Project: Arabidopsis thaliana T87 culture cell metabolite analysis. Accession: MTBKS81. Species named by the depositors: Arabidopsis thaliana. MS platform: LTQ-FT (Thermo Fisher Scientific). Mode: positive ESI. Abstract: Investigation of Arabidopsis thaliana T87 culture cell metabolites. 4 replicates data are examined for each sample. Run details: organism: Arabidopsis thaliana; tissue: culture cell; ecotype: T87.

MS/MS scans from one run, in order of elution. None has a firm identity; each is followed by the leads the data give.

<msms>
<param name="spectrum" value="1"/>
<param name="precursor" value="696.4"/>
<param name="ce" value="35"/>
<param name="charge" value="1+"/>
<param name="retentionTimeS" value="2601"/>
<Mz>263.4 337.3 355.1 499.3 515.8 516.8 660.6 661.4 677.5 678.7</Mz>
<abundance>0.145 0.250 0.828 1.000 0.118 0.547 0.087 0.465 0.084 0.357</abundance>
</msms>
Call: Tentative composition C37H59N3NaO8+. This spectrum alone may not be enough to confirm it. Estimated probability 0.73.
Ranked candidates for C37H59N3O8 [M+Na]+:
Fusaristatin B, C=C1NC(=O)C(C)C(CCC(C)C(=O)C=CC(C)=CCCC(C)CCCCCC)OC(=O)C(CCCC(=O)O)NC(=O)C(C)CNC1=O (0.31)
none of these (0.69)

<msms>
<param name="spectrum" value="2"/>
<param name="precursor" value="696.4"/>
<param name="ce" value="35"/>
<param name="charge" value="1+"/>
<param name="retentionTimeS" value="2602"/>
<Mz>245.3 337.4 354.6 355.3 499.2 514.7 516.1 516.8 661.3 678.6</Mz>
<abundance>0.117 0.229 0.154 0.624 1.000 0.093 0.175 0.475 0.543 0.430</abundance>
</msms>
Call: Tentative composition C37H59N3NaO8+. This spectrum alone may not be enough to confirm it.

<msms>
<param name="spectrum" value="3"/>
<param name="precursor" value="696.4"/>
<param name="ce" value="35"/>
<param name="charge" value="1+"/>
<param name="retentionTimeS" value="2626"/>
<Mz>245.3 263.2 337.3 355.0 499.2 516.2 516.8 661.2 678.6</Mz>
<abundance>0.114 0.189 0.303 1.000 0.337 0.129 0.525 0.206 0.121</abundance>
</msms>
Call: Tentative composition C37H59N3NaO8+. This spectrum alone may not be enough to confirm it.

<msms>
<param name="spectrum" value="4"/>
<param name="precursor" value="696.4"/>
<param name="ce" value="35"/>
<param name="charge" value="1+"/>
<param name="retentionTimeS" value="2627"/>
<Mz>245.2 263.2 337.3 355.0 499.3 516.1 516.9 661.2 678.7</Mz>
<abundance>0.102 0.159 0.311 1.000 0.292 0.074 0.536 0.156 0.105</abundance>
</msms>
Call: Tentative composition C37H59N3NaO8+. This spectrum alone may not be enough to confirm it.

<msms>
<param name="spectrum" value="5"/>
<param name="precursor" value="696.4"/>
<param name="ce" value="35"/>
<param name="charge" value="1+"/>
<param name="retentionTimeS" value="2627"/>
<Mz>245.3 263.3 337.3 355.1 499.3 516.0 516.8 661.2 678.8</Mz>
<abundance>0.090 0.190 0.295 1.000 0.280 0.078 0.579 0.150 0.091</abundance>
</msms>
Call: Tentative composition C37H59N3NaO8+. This spectrum alone may not be enough to confirm it. Estimated probability 0.72.
Ranked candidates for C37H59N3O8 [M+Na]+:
Fusaristatin B, C=C1NC(=O)C(C)C(CCC(C)C(=O)C=CC(C)=CCCC(C)CCCCCC)OC(=O)C(CCCC(=O)O)NC(=O)C(C)CNC1=O (0.31)
none of these (0.69)

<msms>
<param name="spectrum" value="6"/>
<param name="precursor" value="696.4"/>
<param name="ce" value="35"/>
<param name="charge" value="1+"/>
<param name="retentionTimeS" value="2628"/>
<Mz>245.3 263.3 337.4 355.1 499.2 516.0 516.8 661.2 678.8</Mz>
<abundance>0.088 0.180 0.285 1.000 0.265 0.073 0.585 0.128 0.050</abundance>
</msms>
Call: Tentative composition C37H59N3NaO8+. This spectrum alone may not be enough to confirm it. Estimated probability 0.67.
Ranked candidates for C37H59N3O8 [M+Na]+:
Fusaristatin B, C=C1NC(=O)C(C)C(CCC(C)C(=O)C=CC(C)=CCCC(C)CCCCCC)OC(=O)C(CCCC(=O)O)NC(=O)C(C)CNC1=O (0.31)
none of these (0.69)

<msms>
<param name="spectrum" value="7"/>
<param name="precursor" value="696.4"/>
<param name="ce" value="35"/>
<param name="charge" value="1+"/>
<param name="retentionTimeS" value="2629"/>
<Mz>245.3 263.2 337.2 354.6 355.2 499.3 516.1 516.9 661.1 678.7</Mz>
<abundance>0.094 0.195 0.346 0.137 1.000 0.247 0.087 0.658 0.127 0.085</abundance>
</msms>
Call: Tentative composition C37H59N3NaO8+. This spectrum alone may not be enough to confirm it. Estimated probability 0.71.
Ranked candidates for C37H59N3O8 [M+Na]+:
Fusaristatin B, C=C1NC(=O)C(C)C(CCC(C)C(=O)C=CC(C)=CCCC(C)CCCCCC)OC(=O)C(CCCC(=O)O)NC(=O)C(C)CNC1=O (0.31)
none of these (0.69)

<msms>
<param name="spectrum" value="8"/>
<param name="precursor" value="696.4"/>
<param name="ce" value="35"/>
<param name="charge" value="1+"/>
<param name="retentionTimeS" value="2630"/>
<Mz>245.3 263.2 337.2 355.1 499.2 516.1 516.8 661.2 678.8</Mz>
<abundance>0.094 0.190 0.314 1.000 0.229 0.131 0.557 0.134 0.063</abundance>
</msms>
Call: Tentative composition C37H59N3NaO8+. This spectrum alone may not be enough to confirm it.

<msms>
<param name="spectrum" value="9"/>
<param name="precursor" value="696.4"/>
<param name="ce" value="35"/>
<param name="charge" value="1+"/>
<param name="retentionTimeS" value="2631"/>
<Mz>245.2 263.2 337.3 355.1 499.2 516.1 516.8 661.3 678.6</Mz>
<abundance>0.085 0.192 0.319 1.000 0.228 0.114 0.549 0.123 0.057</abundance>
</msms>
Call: Tentative composition C37H59N3NaO8+. This spectrum alone may not be enough to confirm it. Estimated probability 0.70.
Ranked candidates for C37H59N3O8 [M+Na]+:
Fusaristatin B, C=C1NC(=O)C(C)C(CCC(C)C(=O)C=CC(C)=CCCC(C)CCCCCC)OC(=O)C(CCCC(=O)O)NC(=O)C(C)CNC1=O (0.31)
none of these (0.69)

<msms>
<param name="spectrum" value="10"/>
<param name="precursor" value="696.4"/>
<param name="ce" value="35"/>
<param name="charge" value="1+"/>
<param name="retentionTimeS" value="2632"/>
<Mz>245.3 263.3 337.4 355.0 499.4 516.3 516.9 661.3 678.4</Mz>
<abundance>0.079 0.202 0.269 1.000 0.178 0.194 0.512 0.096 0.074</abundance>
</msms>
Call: Tentative composition C37H59N3NaO8+. This spectrum alone may not be enough to confirm it. Estimated probability 0.73.
Ranked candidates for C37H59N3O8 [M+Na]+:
Fusaristatin B, C=C1NC(=O)C(C)C(CCC(C)C(=O)C=CC(C)=CCCC(C)CCCCCC)OC(=O)C(CCCC(=O)O)NC(=O)C(C)CNC1=O (0.31)
none of these (0.69)

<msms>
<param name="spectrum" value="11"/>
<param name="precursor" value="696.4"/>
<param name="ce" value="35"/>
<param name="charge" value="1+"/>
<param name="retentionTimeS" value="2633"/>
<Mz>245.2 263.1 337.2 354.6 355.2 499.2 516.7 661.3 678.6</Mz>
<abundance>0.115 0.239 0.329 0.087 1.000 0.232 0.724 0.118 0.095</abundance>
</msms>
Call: Tentative composition C37H59N3NaO8+. This spectrum alone may not be enough to confirm it. Estimated probability 0.73.
Ranked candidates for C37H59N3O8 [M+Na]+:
Fusaristatin B, C=C1NC(=O)C(C)C(CCC(C)C(=O)C=CC(C)=CCCC(C)CCCCCC)OC(=O)C(CCCC(=O)O)NC(=O)C(C)CNC1=O (0.31)
none of these (0.69)

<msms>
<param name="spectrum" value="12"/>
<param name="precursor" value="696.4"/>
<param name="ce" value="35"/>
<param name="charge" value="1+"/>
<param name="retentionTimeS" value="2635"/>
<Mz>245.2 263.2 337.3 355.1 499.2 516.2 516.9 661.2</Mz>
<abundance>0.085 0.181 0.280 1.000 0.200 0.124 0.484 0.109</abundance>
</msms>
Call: Tentative composition C37H59N3NaO8+. This spectrum alone may not be enough to confirm it. Estimated probability 0.71.
Ranked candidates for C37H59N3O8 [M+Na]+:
Fusaristatin B, C=C1NC(=O)C(C)C(CCC(C)C(=O)C=CC(C)=CCCC(C)CCCCCC)OC(=O)C(CCCC(=O)O)NC(=O)C(C)CNC1=O (0.31)
none of these (0.69)

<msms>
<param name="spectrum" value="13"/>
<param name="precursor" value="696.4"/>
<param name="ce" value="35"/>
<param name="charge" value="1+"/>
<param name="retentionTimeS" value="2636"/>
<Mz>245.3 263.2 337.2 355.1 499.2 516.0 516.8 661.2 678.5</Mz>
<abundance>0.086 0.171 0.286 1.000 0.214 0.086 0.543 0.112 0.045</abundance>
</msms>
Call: Tentative composition C37H59N3NaO8+. This spectrum alone may not be enough to confirm it. Estimated probability 0.53.
Ranked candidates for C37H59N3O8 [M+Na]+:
Fusaristatin B, C=C1NC(=O)C(C)C(CCC(C)C(=O)C=CC(C)=CCCC(C)CCCCCC)OC(=O)C(CCCC(=O)O)NC(=O)C(C)CNC1=O (0.22)
none of these (0.78)

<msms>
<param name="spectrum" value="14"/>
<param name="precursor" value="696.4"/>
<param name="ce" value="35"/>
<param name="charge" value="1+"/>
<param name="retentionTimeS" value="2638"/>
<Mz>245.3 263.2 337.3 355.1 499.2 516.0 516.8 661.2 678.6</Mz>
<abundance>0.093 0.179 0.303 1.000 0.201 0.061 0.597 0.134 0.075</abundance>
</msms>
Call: Tentative composition C37H59N3NaO8+. This spectrum alone may not be enough to confirm it. Estimated probability 0.62.
Ranked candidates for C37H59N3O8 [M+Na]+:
Fusaristatin B, C=C1NC(=O)C(C)C(CCC(C)C(=O)C=CC(C)=CCCC(C)CCCCCC)OC(=O)C(CCCC(=O)O)NC(=O)C(C)CNC1=O (0.26)
none of these (0.74)

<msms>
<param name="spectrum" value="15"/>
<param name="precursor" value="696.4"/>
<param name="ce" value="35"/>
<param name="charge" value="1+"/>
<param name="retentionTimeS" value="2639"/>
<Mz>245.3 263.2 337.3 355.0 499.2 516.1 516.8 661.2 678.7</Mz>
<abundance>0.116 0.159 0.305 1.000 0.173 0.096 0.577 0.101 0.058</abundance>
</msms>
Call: Tentative composition C37H59N3NaO8+. This spectrum alone may not be enough to confirm it.

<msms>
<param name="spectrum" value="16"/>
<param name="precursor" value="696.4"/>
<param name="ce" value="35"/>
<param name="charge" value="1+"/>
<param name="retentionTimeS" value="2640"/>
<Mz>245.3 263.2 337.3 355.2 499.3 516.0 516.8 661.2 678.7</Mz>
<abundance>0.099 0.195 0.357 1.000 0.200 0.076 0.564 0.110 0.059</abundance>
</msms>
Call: Tentative composition C37H59N3NaO8+. This spectrum alone may not be enough to confirm it. Estimated probability 0.73.
Ranked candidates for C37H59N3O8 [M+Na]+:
Fusaristatin B, C=C1NC(=O)C(C)C(CCC(C)C(=O)C=CC(C)=CCCC(C)CCCCCC)OC(=O)C(CCCC(=O)O)NC(=O)C(C)CNC1=O (0.31)
none of these (0.69)

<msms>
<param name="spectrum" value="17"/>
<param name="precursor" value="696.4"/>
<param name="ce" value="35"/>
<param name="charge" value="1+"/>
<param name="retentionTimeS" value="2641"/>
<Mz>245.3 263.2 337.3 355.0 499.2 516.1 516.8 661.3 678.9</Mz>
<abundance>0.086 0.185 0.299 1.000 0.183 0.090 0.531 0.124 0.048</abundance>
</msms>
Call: Tentative composition C37H59N3NaO8+. This spectrum alone may not be enough to confirm it. Estimated probability 0.67.
Ranked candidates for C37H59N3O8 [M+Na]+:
Fusaristatin B, C=C1NC(=O)C(C)C(CCC(C)C(=O)C=CC(C)=CCCC(C)CCCCCC)OC(=O)C(CCCC(=O)O)NC(=O)C(C)CNC1=O (0.31)
none of these (0.69)

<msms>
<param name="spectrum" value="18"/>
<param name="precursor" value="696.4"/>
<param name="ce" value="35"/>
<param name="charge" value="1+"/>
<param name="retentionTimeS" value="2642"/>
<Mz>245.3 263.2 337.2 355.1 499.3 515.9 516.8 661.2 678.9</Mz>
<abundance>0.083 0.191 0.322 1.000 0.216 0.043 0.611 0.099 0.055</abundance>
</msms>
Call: Tentative composition C37H59N3NaO8+. This spectrum alone may not be enough to confirm it. Estimated probability 0.71.
Ranked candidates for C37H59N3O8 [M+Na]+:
Fusaristatin B, C=C1NC(=O)C(C)C(CCC(C)C(=O)C=CC(C)=CCCC(C)CCCCCC)OC(=O)C(CCCC(=O)O)NC(=O)C(C)CNC1=O (0.31)
none of these (0.69)

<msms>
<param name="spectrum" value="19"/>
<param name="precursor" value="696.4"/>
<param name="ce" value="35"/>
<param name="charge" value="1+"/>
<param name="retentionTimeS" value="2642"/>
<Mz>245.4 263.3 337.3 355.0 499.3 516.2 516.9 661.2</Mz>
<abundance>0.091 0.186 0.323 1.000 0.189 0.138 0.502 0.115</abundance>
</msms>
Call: Tentative composition C37H59N3NaO8+. This spectrum alone may not be enough to confirm it.

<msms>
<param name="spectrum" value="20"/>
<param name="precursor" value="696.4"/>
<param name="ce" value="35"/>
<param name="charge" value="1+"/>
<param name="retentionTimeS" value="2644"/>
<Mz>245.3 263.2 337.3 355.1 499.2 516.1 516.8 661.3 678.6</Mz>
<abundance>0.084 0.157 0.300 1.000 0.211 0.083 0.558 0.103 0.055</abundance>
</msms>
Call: Tentative composition C37H59N3NaO8+. This spectrum alone may not be enough to confirm it. Estimated probability 0.69.
Ranked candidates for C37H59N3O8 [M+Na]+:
Fusaristatin B, C=C1NC(=O)C(C)C(CCC(C)C(=O)C=CC(C)=CCCC(C)CCCCCC)OC(=O)C(CCCC(=O)O)NC(=O)C(C)CNC1=O (0.31)
none of these (0.69)

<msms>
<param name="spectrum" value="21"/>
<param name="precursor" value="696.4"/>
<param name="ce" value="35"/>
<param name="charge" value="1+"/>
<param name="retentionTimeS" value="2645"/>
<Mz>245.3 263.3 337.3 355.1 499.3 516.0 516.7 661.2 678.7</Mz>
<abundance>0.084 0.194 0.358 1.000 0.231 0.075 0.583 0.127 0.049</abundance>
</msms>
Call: Tentative composition C37H59N3NaO8+. This spectrum alone may not be enough to confirm it. Estimated probability 0.72.
Ranked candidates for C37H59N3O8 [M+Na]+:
Fusaristatin B, C=C1NC(=O)C(C)C(CCC(C)C(=O)C=CC(C)=CCCC(C)CCCCCC)OC(=O)C(CCCC(=O)O)NC(=O)C(C)CNC1=O (0.31)
none of these (0.69)

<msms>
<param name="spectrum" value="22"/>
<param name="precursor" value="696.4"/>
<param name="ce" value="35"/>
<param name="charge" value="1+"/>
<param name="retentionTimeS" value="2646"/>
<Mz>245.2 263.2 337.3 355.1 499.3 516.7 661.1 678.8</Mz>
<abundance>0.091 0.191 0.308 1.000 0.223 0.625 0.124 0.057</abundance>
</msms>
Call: Tentative composition C37H59N3NaO8+. This spectrum alone may not be enough to confirm it. Estimated probability 0.72.
Ranked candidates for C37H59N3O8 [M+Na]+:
Fusaristatin B, C=C1NC(=O)C(C)C(CCC(C)C(=O)C=CC(C)=CCCC(C)CCCCCC)OC(=O)C(CCCC(=O)O)NC(=O)C(C)CNC1=O (0.31)
none of these (0.69)

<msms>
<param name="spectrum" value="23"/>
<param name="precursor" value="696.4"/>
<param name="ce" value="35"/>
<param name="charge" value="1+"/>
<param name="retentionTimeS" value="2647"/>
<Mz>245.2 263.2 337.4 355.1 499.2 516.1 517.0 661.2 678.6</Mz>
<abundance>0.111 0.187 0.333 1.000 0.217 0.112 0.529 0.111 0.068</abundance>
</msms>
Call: Tentative composition C37H59N3NaO8+. This spectrum alone may not be enough to confirm it. Estimated probability 0.74.
Ranked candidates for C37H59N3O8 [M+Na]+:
Fusaristatin B, C=C1NC(=O)C(C)C(CCC(C)C(=O)C=CC(C)=CCCC(C)CCCCCC)OC(=O)C(CCCC(=O)O)NC(=O)C(C)CNC1=O (0.31)
none of these (0.69)

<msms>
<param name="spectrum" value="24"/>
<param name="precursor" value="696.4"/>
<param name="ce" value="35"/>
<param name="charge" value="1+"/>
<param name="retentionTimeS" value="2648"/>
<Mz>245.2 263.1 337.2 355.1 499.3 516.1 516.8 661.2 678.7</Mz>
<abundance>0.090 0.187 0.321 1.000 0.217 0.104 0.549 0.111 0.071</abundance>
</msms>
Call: Tentative composition C37H59N3NaO8+. This spectrum alone may not be enough to confirm it. Estimated probability 0.72.
Ranked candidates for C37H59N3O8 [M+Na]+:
Fusaristatin B, C=C1NC(=O)C(C)C(CCC(C)C(=O)C=CC(C)=CCCC(C)CCCCCC)OC(=O)C(CCCC(=O)O)NC(=O)C(C)CNC1=O (0.31)
none of these (0.69)

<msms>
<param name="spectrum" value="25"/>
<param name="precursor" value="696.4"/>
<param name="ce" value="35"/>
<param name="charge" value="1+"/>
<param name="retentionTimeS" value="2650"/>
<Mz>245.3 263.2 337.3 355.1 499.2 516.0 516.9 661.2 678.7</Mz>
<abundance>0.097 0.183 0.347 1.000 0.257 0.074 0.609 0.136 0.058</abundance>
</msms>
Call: Tentative composition C37H59N3NaO8+. This spectrum alone may not be enough to confirm it. Estimated probability 0.74.
Ranked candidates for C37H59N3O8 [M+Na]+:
Fusaristatin B, C=C1NC(=O)C(C)C(CCC(C)C(=O)C=CC(C)=CCCC(C)CCCCCC)OC(=O)C(CCCC(=O)O)NC(=O)C(C)CNC1=O (0.31)
none of these (0.69)

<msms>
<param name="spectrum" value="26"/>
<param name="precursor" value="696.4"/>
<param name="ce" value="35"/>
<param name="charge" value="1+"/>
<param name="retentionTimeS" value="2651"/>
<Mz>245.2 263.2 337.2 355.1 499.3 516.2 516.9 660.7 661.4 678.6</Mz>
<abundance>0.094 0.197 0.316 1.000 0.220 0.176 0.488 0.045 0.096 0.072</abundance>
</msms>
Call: Tentative composition C37H59N3NaO8+. This spectrum alone may not be enough to confirm it. Estimated probability 0.71.
Ranked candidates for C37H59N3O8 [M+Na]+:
Fusaristatin B, C=C1NC(=O)C(C)C(CCC(C)C(=O)C=CC(C)=CCCC(C)CCCCCC)OC(=O)C(CCCC(=O)O)NC(=O)C(C)CNC1=O (0.31)
none of these (0.69)

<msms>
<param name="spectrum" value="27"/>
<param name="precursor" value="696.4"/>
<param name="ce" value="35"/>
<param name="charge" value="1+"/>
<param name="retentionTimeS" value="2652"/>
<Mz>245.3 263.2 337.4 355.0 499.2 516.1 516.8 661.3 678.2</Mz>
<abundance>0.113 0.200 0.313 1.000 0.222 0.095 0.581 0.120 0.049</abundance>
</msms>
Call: Tentative composition C37H59N3NaO8+. This spectrum alone may not be enough to confirm it. Estimated probability 0.67.
Ranked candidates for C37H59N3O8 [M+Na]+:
Fusaristatin B, C=C1NC(=O)C(C)C(CCC(C)C(=O)C=CC(C)=CCCC(C)CCCCCC)OC(=O)C(CCCC(=O)O)NC(=O)C(C)CNC1=O (0.31)
none of these (0.69)

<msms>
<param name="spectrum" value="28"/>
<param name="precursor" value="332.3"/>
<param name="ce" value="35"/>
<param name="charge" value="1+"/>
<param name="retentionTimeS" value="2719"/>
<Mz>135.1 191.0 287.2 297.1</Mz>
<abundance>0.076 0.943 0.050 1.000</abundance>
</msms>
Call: Tentative composition C18H38NO4+. This spectrum alone may not be enough to confirm it.

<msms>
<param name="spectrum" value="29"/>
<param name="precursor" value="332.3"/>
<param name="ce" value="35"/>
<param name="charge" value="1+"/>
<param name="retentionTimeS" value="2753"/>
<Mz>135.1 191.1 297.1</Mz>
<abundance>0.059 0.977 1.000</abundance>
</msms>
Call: Tentative composition C18H38NO4+. This spectrum alone may not be enough to confirm it.

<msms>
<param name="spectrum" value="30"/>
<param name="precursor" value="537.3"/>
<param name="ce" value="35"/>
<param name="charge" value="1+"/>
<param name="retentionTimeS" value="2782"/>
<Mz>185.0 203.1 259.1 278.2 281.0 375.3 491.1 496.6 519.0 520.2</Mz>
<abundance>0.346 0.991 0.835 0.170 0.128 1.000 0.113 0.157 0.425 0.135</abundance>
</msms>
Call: Tentative composition C29H45O9+. This spectrum alone may not be enough to confirm it.

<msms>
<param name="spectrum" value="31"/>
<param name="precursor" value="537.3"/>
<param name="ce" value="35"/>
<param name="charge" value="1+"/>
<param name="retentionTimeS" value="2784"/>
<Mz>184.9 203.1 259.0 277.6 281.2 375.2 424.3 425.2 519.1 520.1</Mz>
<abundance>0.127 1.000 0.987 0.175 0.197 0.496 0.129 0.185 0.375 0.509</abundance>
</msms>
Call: Tentative composition C29H45O9+. This spectrum alone may not be enough to confirm it. Estimated probability 0.63.
Ranked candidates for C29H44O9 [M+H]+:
CC(C)(c1ccc(OCCOCCOCCO)cc1)c1ccc(OCCOCCOCCOCCO)cc1 (in silico) (0.10)
CC(C)(c1ccc(OCCOCCOCCO)cc1)c1ccc(OCCOCCOCCO)c(CCO)c1 (0.04)
none of these (0.86)

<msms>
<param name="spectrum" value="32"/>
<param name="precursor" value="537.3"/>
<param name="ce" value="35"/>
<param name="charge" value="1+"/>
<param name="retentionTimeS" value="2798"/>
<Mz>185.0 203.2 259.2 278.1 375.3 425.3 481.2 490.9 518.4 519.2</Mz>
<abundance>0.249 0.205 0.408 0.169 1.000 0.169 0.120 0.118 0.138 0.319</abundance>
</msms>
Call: Tentative composition C27H46NaO9+. This spectrum alone may not be enough to confirm it.

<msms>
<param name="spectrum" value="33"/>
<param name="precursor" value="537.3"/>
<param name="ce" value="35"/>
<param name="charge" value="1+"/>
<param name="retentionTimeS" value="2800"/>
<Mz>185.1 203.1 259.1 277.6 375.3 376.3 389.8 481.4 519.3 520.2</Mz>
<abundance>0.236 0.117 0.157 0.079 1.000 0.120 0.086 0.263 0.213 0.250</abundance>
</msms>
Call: Tentative composition C29H45O9+. This spectrum alone may not be enough to confirm it.

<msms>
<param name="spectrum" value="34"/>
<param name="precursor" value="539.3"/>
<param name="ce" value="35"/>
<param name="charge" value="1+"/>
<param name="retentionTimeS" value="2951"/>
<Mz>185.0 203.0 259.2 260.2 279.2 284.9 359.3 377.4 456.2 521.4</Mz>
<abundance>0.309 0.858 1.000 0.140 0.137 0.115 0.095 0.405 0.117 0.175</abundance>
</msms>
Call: Tentative composition C29H47O9+. This spectrum alone may not be enough to confirm it.
